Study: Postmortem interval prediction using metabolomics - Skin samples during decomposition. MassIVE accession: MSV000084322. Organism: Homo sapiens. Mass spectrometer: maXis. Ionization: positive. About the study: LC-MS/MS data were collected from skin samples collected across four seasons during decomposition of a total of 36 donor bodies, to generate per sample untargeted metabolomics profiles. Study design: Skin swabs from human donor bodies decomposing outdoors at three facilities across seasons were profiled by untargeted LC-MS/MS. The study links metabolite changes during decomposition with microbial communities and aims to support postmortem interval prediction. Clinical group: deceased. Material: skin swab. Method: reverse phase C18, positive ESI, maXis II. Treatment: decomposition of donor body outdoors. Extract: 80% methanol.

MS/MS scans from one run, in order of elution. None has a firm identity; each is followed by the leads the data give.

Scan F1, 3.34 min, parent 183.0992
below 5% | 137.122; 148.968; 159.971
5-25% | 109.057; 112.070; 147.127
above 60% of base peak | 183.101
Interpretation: Ion formula C10H15O3+; adduct and structure open. This scan alone may not settle the call.

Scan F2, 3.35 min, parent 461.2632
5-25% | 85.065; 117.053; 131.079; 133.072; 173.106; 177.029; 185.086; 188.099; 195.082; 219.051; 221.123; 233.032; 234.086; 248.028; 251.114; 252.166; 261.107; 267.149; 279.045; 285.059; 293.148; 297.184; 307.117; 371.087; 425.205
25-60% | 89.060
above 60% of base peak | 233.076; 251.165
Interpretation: Fragments with one fitting formula: 117.053 C5H9O3+, 89.060 C4H9O2+. Commonly read as 89.060 (polyethylene glycol unit), though other structures fit.

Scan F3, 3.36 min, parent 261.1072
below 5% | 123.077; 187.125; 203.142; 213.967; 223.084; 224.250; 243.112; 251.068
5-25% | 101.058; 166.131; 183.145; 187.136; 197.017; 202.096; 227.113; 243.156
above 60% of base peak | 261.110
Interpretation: Tentative composition C13H18NaO4+. Another ion of the same compound would help confirm this.

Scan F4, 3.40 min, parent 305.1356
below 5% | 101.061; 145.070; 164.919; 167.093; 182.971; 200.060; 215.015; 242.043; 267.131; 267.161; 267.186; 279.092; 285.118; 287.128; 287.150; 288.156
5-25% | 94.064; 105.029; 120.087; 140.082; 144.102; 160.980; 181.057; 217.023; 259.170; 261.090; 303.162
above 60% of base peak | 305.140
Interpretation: Tentative composition C15H22NaO5+. Another ion of the same compound would help confirm this.

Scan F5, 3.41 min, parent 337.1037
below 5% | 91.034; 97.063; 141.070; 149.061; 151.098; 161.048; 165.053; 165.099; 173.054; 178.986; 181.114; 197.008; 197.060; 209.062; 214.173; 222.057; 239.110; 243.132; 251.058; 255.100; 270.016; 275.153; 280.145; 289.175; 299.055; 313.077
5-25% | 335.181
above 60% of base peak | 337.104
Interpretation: Tentative composition C18H18NaO5+. Another ion of the same compound would help confirm this.

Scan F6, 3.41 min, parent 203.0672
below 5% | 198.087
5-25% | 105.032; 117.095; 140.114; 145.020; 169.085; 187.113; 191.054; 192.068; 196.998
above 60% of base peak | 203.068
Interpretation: Ion formula C10H12NaO3+; adduct and structure open. Another ion of the same compound would help confirm this.

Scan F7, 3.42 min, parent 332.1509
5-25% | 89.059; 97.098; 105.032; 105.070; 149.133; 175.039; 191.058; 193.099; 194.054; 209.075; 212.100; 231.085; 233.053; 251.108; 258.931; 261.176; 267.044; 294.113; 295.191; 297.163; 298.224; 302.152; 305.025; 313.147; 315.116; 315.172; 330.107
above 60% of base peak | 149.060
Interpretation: Tentative composition C18H22NO5+. This scan alone may not settle the call.
Peak formulas, by exact mass: 251.108 C17H15O2+ loss of CH7NO3; 175.039 C10H7O3+; 149.133 C11H17+; 149.060 C9H9O2+; 105.070 C8H9+; 105.032 C7H5O+

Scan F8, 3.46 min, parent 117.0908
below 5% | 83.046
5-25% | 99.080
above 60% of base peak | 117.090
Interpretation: Ion C6H13O2+, likely [M+H]+ of C6H12O2; structure open. This scan alone may not settle the call.
Peak formulas, by exact mass: 117.090 C6H13O2+ precursor; 99.080 C6H11O+ loss of H2O
Chance of each structure for C6H12O2 [M+H]+: hexanoate, CCCCCC(=O)O 17%; 2-Methylvaleric Acid, CCCC(C)C(=O)O 11%; Butyl acetate, CCCCOC(C)=O 7%; Methyl (R)-2-methylbutanoate, CCC(C)C(=O)OC 6%; 2-ethylbutyric acid, CCC(CC)C(=O)O 6%; not listed 53%

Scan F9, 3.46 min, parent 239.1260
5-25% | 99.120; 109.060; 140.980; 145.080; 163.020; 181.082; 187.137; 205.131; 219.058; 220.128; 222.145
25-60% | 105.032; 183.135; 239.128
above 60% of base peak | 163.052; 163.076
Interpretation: Ion formula C13H19O4+; adduct and structure open. This scan alone may not settle the call. Much of the strong signal is not assigned to this ion.

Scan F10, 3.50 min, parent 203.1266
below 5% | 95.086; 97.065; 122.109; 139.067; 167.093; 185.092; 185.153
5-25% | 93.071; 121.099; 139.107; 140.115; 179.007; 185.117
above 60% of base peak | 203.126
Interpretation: Ion C10H19O4+, likely [M+H]+ of C10H18O4; structure open.

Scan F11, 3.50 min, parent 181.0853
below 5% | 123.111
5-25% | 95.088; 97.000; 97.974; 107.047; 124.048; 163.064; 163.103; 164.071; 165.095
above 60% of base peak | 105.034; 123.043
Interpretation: Ion C10H13O3+, likely [M+H]+ of C10H12O3; structure open.
Peak formulas, by exact mass: 123.043 C7H7O2+ loss of C3H6O; 107.047 C7H7O+ loss of C3H6O2; 105.034 C7H5O+ loss of C3H8O2
Chance of each structure for C10H12O3 [M+H]+: 2-hydroxypropyl benzoate, CC(O)COC(=O)c1ccccc1 17%; 1-hydroxypropan-2-yl benzoate, CC(CO)OC(=O)c1ccccc1 5%; 3-hydroxypropyl benzoate, O=C(OCCCO)c1ccccc1 4%; not listed 74%

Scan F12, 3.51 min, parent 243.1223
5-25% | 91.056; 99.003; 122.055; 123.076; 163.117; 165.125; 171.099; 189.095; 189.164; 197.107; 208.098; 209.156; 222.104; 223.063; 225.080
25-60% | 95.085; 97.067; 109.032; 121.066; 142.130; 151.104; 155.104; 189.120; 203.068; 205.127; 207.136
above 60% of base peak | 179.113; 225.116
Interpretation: Tentative composition C12H19O5+. This scan alone may not settle the call. Much of the strong signal is not assigned to this ion.

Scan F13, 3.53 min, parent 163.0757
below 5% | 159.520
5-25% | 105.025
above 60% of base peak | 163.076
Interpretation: Ion formula C10H11O2+; adduct and structure open. This scan alone may not settle the call.

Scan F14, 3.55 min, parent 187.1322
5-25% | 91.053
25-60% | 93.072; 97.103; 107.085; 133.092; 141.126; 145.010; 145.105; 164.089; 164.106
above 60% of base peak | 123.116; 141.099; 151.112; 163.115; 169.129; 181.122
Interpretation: Precursor loses 2 H2O to 151.112, CH2O2 + H2O to 123.116. Fragments with one fitting formula: 97.103 C7H13+.

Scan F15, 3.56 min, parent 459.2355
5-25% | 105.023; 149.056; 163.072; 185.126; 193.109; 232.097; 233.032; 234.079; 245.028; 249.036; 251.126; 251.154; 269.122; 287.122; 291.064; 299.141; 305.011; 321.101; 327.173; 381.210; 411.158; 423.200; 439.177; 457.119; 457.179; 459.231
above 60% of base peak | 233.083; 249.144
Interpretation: Tentative composition C26H35O7+. This scan alone may not settle the call. Much of the strong signal is not assigned to this ion.

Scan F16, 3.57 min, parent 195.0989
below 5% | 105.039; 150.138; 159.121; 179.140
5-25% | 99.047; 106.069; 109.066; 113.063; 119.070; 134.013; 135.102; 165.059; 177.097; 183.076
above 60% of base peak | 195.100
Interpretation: Tentative composition C11H15O3+. This scan alone may not settle the call.

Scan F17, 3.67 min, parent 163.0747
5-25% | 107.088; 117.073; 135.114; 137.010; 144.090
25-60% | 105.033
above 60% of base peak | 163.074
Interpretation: Ion C10H11O2+, likely [M+H]+ of C10H10O2; structure open.
Peak formulas, by exact mass: 163.074 C10H11O2+ precursor; 105.033 C7H5O+ loss of C3H6O
Chance of each structure: Allyl benzoate, C=CCOC(=O)c1ccccc1 as [M+H]+ 29%; Benzoylacetone, CC(=O)CC(=O)c1ccccc1 as [M+H]+ 19%; cyclopropyl benzoate, O=C(OC1CC1)c1ccccc1 as [M+H]+ 4%; 3-hydroxypropyl benzoate, O=C(OCCCO)c1ccccc1 as [M+H-H2O]+ 4%; not listed 44%

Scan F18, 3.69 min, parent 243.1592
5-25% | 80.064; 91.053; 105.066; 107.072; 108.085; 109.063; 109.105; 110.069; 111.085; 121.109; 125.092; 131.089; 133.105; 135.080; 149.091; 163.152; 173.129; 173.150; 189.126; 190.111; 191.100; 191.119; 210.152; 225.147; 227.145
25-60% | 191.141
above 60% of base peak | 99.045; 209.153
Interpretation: Tentative composition C13H23O4+.

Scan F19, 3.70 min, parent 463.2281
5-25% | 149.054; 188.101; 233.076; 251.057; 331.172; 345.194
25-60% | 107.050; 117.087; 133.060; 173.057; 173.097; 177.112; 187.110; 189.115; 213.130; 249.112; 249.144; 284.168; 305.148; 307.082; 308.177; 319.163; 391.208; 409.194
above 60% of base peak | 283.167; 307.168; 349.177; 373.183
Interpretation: Ion C25H35O8+, likely [M+H]+ of C25H34O8; structure open. This scan alone may not settle the call.
Peak formulas, by exact mass: 391.208 C22H31O6+ loss of C3H4O2; 349.177 C23H25O3+; 345.194 C17H29O7+; 307.082 C15H15O7+; 283.167 C19H23O2+; 251.057 C12H11O6+; 249.112 C14H17O4+; 213.130 C15H17O+; 187.110 C13H15O+; 177.112 C8H17O4+; 173.097 C12H13O+; 107.050 C7H7O+
